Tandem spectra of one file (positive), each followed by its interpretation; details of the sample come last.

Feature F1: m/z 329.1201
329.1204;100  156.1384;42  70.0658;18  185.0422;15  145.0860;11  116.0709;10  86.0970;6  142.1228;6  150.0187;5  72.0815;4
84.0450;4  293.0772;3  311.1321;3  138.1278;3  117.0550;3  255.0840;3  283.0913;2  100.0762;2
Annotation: By mass alone: 145.0860 C7H13O3+, 117.0550 C5H9O3+, 116.0709 C5H10NO2+, 100.0762 C5H10NO+, 86.0970 C5H12N+, 84.0450 C4H6NO+, 70.0658 C4H8N+. Possible markers: 70.0658 (proline immonium). Candidate ion formulas, none certain: C11H25N2O5S2+ (score 0.40, explains 85%). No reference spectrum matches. It comes off at 8.7 min.

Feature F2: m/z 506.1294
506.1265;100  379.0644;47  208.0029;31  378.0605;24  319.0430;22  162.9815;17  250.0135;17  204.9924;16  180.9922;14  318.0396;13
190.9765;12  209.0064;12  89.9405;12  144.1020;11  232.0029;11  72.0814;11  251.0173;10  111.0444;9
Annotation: By mass alone: 144.1020 C7H14NO2+, 111.0444 C6H7O2+, 72.0814 C4H10N+. Formula: undetermined. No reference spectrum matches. It comes off at 8.7 min.

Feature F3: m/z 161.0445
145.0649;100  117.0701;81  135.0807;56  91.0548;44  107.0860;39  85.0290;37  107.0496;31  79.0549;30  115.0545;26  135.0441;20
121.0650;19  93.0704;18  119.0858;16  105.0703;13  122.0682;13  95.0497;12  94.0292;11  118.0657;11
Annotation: Ion formula probably C6H9O5+. Much of the strong signal is not assigned to this ion. It comes off at 8.5 min.

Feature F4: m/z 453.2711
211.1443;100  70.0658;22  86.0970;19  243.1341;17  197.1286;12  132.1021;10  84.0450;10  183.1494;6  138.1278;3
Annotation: Ion formula probably C22H37N4O6+. It comes off at 8.6 min.
Assigned peaks: 243.1341: C11H19N2O4+ | 211.1443: C11H19N2O2+ | 197.1286: C10H17N2O2+ | 183.1494: C10H19N2O+ | 132.1021: C6H14NO2+ | 86.0970: C5H12N+ | 84.0450: C4H6NO+ | 70.0658: C4H8N+

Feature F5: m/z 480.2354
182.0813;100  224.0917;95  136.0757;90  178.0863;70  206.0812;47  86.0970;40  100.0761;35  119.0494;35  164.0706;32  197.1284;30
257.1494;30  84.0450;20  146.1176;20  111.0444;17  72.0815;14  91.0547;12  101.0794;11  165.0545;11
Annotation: C23H34N3O8+; most likely C23H33N3O8 as [M+H]+. No structure assigned. It comes off at 8.8 min.
Assigned peaks: 257.1494: C12H21N2O4+ | 224.0917: C11H14NO4+ | 206.0812: C11H12NO3+ | 197.1284: C10H17N2O2+ | 182.0813: C9H12NO3+ | 178.0863: C10H12NO2+ | 165.0545: C9H9O3+ | 164.0706: C9H10NO2+ | 146.1176: C7H16NO2+ | 136.0757: C8H10NO+ | 119.0494: C8H7O+ | 111.0444: C6H7O2+ | 100.0761: C5H10NO+ | 91.0547: C7H7+ | 86.0970: C5H12N+ | 84.0450: C4H6NO+ | 72.0815: C4H10N+

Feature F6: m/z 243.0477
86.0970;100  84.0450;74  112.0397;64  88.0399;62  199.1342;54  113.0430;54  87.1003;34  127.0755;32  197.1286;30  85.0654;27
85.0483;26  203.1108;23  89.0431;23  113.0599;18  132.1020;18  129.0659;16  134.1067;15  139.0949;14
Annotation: By mass alone: 113.0599 C6H9O2+, 112.0397 C5H6NO2+, 88.0399 C3H6NO2+, 85.0654 C5H9O+, 84.0450 C4H6NO+. Possible markers: 84.0450 (glutamate or glutamine fragment). Formula: undetermined. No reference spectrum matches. It comes off at 8.5 min.

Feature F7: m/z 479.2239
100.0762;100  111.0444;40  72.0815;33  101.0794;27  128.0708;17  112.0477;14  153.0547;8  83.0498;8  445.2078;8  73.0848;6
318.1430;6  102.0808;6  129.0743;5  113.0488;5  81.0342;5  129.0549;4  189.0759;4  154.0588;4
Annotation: Ion formula probably C20H35N2O11+. This ion alone may not settle the call. It comes off at 8.8 min.
Assigned peaks: 153.0547: C8H9O3+ | 129.0549: C6H9O3+ | 128.0708: C6H10NO2+ | 111.0444: C6H7O2+ | 100.0762: C5H10NO+ | 83.0498: C5H7O+ | 81.0342: C5H5O+ | 72.0815: C4H10N+

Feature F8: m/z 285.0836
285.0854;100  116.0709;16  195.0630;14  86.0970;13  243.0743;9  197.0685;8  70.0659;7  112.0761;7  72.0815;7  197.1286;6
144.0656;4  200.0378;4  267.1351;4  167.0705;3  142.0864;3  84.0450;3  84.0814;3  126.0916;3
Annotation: Neutral losses: C2H2O to 243.0743, C2H8NO4P to 144.0656. By mass alone: 144.0656 C6H10NO3+, 142.0864 C7H12NO2+, 126.0916 C7H12NO+, 116.0709 C5H10NO2+, 112.0761 C6H10NO+, 86.0970 C5H12N+, 84.0814 C5H10N+, 84.0450 C4H6NO+. Possible markers: 86.0970 (leucine or isoleucine immonium), 84.0814 (lysine or pipecolate immonium), 84.0450 (glutamate or glutamine fragment). Formula: undetermined. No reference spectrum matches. It comes off at 8.7 min.

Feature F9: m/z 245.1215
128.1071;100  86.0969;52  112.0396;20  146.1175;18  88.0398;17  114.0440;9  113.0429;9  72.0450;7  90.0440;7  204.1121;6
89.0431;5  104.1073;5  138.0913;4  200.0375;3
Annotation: By mass alone: 88.0398 C3H6NO2+, 72.0450 C3H6NO+. Formula: undetermined. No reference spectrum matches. It comes off at 8.4 min.

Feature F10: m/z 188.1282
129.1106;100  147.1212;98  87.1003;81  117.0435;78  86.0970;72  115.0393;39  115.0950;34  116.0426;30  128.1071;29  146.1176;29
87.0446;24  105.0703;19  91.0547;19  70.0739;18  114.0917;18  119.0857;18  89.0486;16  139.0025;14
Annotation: C9H18NO3+; most likely C9H17NO3 as [M+H]+. No structure assigned. Much of the strong signal is not assigned to this ion. It comes off at 8.7 min.

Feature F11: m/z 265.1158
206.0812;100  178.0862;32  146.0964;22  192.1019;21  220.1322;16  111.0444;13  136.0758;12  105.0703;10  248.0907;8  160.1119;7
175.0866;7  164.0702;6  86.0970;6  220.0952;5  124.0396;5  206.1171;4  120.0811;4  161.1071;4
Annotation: Ion formula probably C11H18N2NaO4+. This ion alone may not settle the call. It comes off at 8.7 min.
Assigned peaks: 248.0907: C11H15NNaO4+ (NH3 lost) | 220.0952: C10H15NNaO3+ (CH3NO lost) | 206.0812: C11H12NO3+ (H6NNaO lost) | 192.1019: C11H14NO2+ (H4NNaO2 lost) | 178.0862: C10H12NO2+ (CH6NNaO2 lost) | 175.0866: C10H11N2O+ (CH7NaO3 lost) | 164.0702: C9H10NO2+ (C2H8NNaO2 lost) | 161.1071: C10H13N2+ (CH5NaO4 lost) | 146.0964: C10H12N+ (CH6NNaO4 lost) | 136.0758: C8H10NO+ (C3H8NNaO3 lost) | 124.0396: C6H6NO2+ (C5H12NNaO2 lost) | 120.0811: C8H10N+ (C3H8NNaO4 lost) | 111.0444: C6H7O2+ (C5H11N2NaO2 lost) | 105.0703: C8H9+ (C3H9N2NaO4 lost) | 86.0970: C5H12N+ (C6H6NNaO4 lost)

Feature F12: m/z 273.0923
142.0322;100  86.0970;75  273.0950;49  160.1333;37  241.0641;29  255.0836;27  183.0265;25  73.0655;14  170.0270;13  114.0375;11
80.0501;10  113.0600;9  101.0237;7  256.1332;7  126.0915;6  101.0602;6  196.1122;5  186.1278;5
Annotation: By mass alone: 126.0915 C7H12NO+, 113.0600 C6H9O2+, 101.0602 C5H9O2+, 101.0237 C4H5O3+, 86.0970 C5H12N+, 80.0501 C5H6N+, 73.0655 C4H9O+. Possible markers: 86.0970 (leucine or isoleucine immonium). Formula: undetermined. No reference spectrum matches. It comes off at 8.5 min.

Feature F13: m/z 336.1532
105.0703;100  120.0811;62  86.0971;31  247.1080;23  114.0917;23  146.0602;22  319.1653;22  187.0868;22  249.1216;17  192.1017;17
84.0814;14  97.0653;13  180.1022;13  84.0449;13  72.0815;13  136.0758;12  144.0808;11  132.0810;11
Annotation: By mass alone: 144.0808 C10H10N+, 136.0758 C8H10NO+, 132.0810 C9H10N+, 120.0811 C8H10N+, 114.0917 C6H12NO+, 105.0703 C8H9+, 97.0653 C6H9O+, 86.0971 C5H12N+, 84.0814 C5H10N+, 84.0449 C4H6NO+. Possible markers: 120.0811 (phenylalanine immonium), 86.0971 (leucine or isoleucine immonium). Formula: undetermined. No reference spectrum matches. It comes off at 8.5 min.

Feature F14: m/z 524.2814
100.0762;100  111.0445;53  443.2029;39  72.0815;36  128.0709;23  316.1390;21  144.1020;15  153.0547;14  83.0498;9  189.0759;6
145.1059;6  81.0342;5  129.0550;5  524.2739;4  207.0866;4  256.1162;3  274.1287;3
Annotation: By mass alone: 153.0547 C8H9O3+, 144.1020 C7H14NO2+, 128.0709 C6H10NO2+, 111.0445 C6H7O2+, 100.0762 C5H10NO+, 83.0498 C5H7O+, 72.0815 C4H10N+. Formula: undetermined. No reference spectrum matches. It comes off at 8.8 min.

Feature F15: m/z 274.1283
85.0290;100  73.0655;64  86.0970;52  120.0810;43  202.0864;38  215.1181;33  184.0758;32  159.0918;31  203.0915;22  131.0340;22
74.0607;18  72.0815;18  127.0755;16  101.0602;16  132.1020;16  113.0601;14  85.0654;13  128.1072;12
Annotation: Candidate ion formulas, none certain: C12H20NO6+ (score 0.84, explains 89%). Assuming C12H20NO6+: fragment formulas: 203.0915 C9H15O5+, 202.0864 C12H12NO2+, 184.0758 C12H10NO+, 132.1020 C6H14NO2+, 131.0340 C5H7O4+, 128.1072 C7H14NO+, 127.0755 C7H11O2+, 120.0810 C8H10N+, 113.0601 C6H9O2+, 101.0602 C5H9O2+, 86.0970 C5H12N+, 85.0654 C5H9O+, 85.0290 C4H5O2+, 74.0607 C3H8NO+, 73.0655 C4H9O+, 72.0815 C4H10N+. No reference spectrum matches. It comes off at 8.5 min.

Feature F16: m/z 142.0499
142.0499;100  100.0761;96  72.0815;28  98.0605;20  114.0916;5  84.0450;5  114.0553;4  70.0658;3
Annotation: Ion formula C6H8NO3+; adduct and structure open. A better scan would help confirm this. Much of the strong signal is not assigned to this ion. It comes off at 8.7 min.

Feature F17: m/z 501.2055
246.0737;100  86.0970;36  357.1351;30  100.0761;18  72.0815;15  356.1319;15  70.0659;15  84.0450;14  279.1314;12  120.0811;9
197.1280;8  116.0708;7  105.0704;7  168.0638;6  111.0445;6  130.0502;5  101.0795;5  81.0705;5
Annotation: Ion formula probably C20H34N2NaO11+. A better scan would help confirm this. It comes off at 8.9 min.
Assigned peaks: 356.1319: C14H23NNaO8+ (C6H11NO3 lost) | 279.1314: C12H20N2NaO4+ | 246.0737: C11H13NNaO4+ | 197.1280: C10H17N2O2+ | 168.0638: C6H11NNaO3+ | 130.0502: C5H8NO3+ | 120.0811: C8H10N+ | 116.0708: C5H10NO2+ | 111.0445: C6H7O2+ | 105.0704: C8H9+ | 100.0761: C5H10NO+ | 86.0970: C5H12N+ | 84.0450: C4H6NO+ | 81.0705: C6H9+ | 72.0815: C4H10N+ | 70.0659: C4H8N+

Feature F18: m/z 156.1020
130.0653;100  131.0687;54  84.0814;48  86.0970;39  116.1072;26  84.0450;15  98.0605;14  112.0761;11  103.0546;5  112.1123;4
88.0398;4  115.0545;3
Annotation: Ion formula C8H14NO2+; adduct and structure open. Much of the strong signal is not assigned to this ion. It comes off at 8.7 min.

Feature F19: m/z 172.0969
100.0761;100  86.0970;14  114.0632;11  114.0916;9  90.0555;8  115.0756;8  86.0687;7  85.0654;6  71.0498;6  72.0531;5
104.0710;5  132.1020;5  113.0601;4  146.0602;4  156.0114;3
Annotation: C8H14NO3+; most likely C8H13NO3 as [M+H]+. No structure assigned. It comes off at 8.5 min.
Assigned peaks: 115.0756: C6H11O2+ (C2H3NO lost) | 114.0916: C6H12NO+ (C2H2O2 lost) | 104.0710: C4H10NO2+ (C4H4O lost) | 100.0761: C5H10NO+ (C3H4O2 lost) | 90.0555: C3H8NO2+ (C5H6O lost) | 86.0970: C5H12N+ (C3H2O3 lost) | 85.0654: C5H9O+ (C3H5NO2 lost) | 71.0498: C4H7O+ (C4H7NO2 lost)

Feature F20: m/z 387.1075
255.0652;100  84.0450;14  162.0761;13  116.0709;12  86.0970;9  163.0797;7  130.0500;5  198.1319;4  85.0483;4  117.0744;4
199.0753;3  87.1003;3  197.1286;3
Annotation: Neutral losses: C5H8O4 to 255.0652. By mass alone: 130.0500 C5H8NO3+, 116.0709 C5H10NO2+, 86.0970 C5H12N+, 84.0450 C4H6NO+. Formula: undetermined. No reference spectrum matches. It comes off at 8.7 min.

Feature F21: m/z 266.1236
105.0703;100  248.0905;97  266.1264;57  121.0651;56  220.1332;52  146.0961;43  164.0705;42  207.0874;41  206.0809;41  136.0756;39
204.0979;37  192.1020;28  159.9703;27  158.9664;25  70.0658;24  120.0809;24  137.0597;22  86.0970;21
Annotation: By mass alone: 86.0970 C5H12N+, 70.0658 C4H8N+. Possible markers: 86.0970 (leucine or isoleucine immonium), 70.0658 (proline immonium). Formula: undetermined. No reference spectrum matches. It comes off at 8.5 min.

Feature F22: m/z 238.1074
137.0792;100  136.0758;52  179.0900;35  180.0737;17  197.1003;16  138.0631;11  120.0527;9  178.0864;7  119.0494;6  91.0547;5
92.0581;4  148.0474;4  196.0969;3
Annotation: C12H16NO4+; most likely C12H15NO4 as [M+H]+. No structure assigned. Much of the strong signal is not assigned to this ion. It comes off at 8.6 min.

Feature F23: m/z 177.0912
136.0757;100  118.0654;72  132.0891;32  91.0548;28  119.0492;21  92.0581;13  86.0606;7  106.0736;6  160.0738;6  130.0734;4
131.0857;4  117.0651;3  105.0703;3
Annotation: C11H13O2+; most likely C11H12O2 as [M+H]+. No structure assigned. Much of the strong signal is not assigned to this ion. It comes off at 8.7 min.

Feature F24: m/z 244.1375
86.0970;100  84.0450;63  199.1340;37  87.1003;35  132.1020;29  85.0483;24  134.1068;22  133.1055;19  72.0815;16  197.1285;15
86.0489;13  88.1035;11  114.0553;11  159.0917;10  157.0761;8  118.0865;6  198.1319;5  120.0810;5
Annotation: C11H19N2O4+; most likely C11H18N2O4 as [M+H]+. No structure assigned. The selected precursor is its M+1 isotope peak. It comes off at 8.6 min.

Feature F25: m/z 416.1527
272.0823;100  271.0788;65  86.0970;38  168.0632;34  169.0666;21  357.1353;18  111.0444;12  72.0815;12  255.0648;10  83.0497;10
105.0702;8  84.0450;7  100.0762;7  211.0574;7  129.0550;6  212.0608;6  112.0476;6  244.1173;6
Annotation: By mass alone: 129.0550 C6H9O3+, 111.0444 C6H7O2+, 105.0702 C8H9+, 100.0762 C5H10NO+, 86.0970 C5H12N+, 84.0450 C4H6NO+, 83.0497 C5H7O+, 72.0815 C4H10N+. Possible markers: 86.0970 (leucine or isoleucine immonium). Formula: undetermined. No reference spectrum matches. It comes off at 8.5 min.

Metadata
Study organism: Streptomyces
Mass spectrometer: Q Exactive
This injection: extract: methanol; genotype: wild type
Title: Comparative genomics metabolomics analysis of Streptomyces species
